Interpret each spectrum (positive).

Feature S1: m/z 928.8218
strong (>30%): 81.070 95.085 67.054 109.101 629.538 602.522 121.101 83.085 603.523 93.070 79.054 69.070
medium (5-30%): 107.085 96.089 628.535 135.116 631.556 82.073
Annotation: Ion formula C59H108NO6+; adduct and structure open. Likely class: Glycerolipids. What was isolated is the M+2 isotope of that ion. Energy setting: 27.5.

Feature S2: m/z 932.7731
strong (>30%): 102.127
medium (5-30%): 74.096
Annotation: Tentative composition C59H104NaO6+. What was isolated is the M+1 isotope of that ion. Energy setting: 27.5.

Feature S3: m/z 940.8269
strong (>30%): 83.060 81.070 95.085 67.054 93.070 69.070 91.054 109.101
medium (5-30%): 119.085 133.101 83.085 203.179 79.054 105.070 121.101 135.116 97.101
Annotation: Small ions: 135.116 C10H15+, 133.101 C10H13+, 121.101 C9H13+, 119.085 C9H11+, 109.101 C8H13+, 105.070 C8H9+, 97.101 C7H13+, 95.085 C7H11+, 93.070 C7H9+, 91.054 C7H7+, 83.085 C6H11+, 83.060 C4H7N2+, 81.070 C6H9+, 79.054 C6H7+, 69.070 C5H9+, 67.054 C5H7+. Energy setting: 27.5.

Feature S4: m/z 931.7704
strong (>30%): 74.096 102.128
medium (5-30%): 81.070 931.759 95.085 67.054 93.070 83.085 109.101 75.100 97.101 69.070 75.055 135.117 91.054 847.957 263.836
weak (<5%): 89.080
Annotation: Tentative composition C59H104NaO6+. Some main peaks are unassigned, so the spectrum may be mixed. Energy setting: 27.5.

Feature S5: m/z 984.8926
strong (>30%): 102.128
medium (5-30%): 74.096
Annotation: Tentative composition C63H118NO6+. Energy setting: 27.5.

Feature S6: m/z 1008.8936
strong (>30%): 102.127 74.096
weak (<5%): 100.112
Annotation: Tentative composition C65H118NO6+. Energy setting: 27.5.

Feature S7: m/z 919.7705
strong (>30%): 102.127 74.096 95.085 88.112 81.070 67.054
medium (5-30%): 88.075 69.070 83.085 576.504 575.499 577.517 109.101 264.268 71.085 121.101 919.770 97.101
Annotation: Ion formula C58H104NaO6+; adduct and structure open. This ion alone may not settle the call. Energy setting: 27.5.
Peak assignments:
- m/z 67.054 C5H7+
- m/z 69.070 C5H9+
- m/z 71.085 C5H11+
- m/z 81.070 C6H9+
- m/z 83.085 C6H11+
- m/z 95.085 C7H11+
- m/z 97.101 C7H13+
- m/z 109.101 C8H13+
- m/z 121.101 C9H13+
- m/z 575.499 C35H68NaO4+
- m/z 919.770 C58H104NaO6+ (precursor)

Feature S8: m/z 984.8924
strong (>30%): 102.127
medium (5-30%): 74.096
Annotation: Tentative composition C63H118NO6+. Energy setting: 27.5.
